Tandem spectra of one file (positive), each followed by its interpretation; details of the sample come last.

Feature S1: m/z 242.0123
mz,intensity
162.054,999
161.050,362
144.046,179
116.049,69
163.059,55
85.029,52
Tentative composition C9H8NO5S+. The call may need more than this one scan. It comes off at 111 s.

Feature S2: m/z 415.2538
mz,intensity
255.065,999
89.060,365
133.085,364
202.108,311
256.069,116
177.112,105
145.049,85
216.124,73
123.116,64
Tentative composition C18H39O10+. Much of the strong signal is not assigned to this ion. It comes off at 208 s.

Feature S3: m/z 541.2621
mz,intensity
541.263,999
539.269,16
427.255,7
Composition C22H46KO12+; not identified further. This ion alone may not settle the call. It comes off at 223 s.

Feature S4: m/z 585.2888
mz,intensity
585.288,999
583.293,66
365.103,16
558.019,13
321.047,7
Composition C24H50KO13+; not identified further. This ion alone may not settle the call. It comes off at 230 s.

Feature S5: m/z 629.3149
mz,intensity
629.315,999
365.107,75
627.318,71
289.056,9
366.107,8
Composition C26H54KO14+; not identified further. This ion alone may not settle the call. It comes off at 235 s.

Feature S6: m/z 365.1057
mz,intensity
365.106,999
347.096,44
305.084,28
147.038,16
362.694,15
Losses from the precursor: H2O to 347.096. Tentative composition C12H22NaO11+. It comes off at 243 s.

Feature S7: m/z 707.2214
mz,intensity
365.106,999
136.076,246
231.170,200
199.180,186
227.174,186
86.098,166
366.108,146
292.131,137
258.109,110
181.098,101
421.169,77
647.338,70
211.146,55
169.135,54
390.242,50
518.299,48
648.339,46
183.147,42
Small ions: 169.135 C9H17N2O+, 136.076 C8H10NO+. Commonly read as 136.076 (tyrosine immonium), though other structures fit. It comes off at 307 s.

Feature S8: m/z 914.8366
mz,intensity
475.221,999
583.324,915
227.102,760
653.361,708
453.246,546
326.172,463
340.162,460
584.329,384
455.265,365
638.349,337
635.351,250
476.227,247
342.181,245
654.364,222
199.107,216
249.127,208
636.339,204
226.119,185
Unassigned. It comes off at 311 s.

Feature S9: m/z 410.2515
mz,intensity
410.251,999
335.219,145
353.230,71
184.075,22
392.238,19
Losses from the precursor: C2H5NO2 to 335.219. Tentative composition C20H37NNaO6+. It comes off at 321 s.

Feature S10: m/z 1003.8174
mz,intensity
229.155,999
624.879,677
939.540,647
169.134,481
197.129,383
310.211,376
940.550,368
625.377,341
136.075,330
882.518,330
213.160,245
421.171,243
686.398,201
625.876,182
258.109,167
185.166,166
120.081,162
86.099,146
Small ions: 169.134 C9H17N2O+, 120.081 C8H10N+. Commonly read as 120.081 (phenylalanine immonium), though other structures fit. It comes off at 349 s.

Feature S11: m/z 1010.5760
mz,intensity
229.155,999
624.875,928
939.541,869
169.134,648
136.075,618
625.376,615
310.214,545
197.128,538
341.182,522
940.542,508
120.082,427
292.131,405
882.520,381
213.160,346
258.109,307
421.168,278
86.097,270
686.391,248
Small ions: 86.097 C5H12N+. Commonly read as 86.097 (leucine or isoleucine immonium), though other structures fit. It comes off at 354 s.

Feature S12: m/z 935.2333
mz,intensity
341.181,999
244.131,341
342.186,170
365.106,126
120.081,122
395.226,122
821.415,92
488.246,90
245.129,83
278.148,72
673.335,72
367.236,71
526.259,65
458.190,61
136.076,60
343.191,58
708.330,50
Small ions: 136.076 C8H10NO+, 120.081 C8H10N+. It comes off at 358 s.

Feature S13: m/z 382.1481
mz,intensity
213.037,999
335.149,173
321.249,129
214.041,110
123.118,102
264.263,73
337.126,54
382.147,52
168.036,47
Tentative composition C16H25NNaO8+. It comes off at 382 s.

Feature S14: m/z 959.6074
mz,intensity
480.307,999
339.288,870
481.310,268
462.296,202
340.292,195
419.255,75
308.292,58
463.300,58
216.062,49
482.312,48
Composition C46H93N2O14P2+; not identified further. It comes off at 429 s.

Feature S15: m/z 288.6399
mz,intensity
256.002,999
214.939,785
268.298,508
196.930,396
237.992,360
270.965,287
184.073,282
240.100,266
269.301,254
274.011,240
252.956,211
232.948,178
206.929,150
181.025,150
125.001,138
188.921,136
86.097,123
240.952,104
Small ions: 86.097 C5H12N+. It comes off at 431 s.

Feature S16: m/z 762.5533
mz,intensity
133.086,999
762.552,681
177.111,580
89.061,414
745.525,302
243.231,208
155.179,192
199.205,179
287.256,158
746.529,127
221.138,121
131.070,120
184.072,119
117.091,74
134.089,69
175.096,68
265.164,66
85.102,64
Small ions: 89.061 C4H9O2+. Commonly read as 89.061 (polyethylene glycol unit), though other structures fit. It comes off at 445 s.

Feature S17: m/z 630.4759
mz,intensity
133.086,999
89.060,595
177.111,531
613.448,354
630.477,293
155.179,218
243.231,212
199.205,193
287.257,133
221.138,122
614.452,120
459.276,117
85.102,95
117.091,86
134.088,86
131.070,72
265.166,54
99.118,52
Small ions: 99.118 C7H15+, 89.060 C4H9O2+, 85.102 C6H13+. Commonly read as 89.060 (polyethylene glycol unit), though other structures fit. It comes off at 447 s.

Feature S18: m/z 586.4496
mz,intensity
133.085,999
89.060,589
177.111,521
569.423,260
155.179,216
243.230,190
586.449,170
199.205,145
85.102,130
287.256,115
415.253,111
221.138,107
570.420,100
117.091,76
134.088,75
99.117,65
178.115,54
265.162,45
Losses from the precursor: NH3 to 569.423. Small ions: 99.117 C7H15+, 89.060 C4H9O2+, 85.102 C6H13+. Commonly read as 89.060 (polyethylene glycol unit), though other structures fit. It comes off at 448 s.

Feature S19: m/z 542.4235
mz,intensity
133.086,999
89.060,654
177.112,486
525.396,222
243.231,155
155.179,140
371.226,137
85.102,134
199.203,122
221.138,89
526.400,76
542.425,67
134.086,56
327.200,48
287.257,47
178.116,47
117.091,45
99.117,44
Small ions: 155.179 C11H23+, 89.060 C4H9O2+, 85.102 C6H13+. Commonly read as 89.060 (polyethylene glycol unit), though other structures fit. It comes off at 448 s.

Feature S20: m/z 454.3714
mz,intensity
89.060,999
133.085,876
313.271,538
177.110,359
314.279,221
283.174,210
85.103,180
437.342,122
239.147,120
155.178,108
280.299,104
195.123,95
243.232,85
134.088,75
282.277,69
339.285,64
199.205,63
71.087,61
Small ions: 89.060 C4H9O2+. Commonly read as 89.060 (polyethylene glycol unit), though other structures fit. It comes off at 450 s.

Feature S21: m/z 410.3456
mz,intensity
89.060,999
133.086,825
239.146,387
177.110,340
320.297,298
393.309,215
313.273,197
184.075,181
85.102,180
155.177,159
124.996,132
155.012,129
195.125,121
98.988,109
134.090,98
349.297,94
Small ions: 89.060 C4H9O2+, 85.102 C6H13+. Commonly read as 89.060 (polyethylene glycol unit), though other structures fit. It comes off at 451 s.

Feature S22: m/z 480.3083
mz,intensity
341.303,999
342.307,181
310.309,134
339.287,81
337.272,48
Composition C23H47NO7P+; not identified further. A better scan would help confirm this. It comes off at 454 s.

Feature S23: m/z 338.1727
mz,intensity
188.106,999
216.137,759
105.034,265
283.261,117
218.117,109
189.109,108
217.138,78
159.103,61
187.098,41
Small ions: 159.103 C8H15O3+. Ranked ion formulas (unconfirmed): C14H29NO6P+ (score 0.82, explains 68%). If right, neutral C14H28NO6P, [M+H]+. It comes off at 465 s.

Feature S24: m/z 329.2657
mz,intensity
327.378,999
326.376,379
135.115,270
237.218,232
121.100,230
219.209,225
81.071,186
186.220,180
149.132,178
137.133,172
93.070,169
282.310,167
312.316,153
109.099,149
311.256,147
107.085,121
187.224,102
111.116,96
Losses from the precursor: H2O to 311.256. Small ions: 93.070 C7H9+, 81.071 C6H9+. It comes off at 474 s.

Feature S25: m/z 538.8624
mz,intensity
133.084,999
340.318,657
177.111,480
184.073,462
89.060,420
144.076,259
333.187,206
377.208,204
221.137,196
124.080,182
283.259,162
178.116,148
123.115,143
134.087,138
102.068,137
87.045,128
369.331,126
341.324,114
Small ions: 89.060 C4H9O2+, 87.045 C4H7O2+. Commonly read as 89.060 (polyethylene glycol unit), though other structures fit. It comes off at 481 s.

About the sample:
Source given for the study: food metagenome
Mass spectrometer: maXis
Extract: ethanol-water (9:1)
Method: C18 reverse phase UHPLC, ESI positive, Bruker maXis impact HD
Material: Infant_formula_NFS
Setting: liquid
Food category: food_source_plant
Study: GFOP - Food - Beverage - Data set 1
Tags: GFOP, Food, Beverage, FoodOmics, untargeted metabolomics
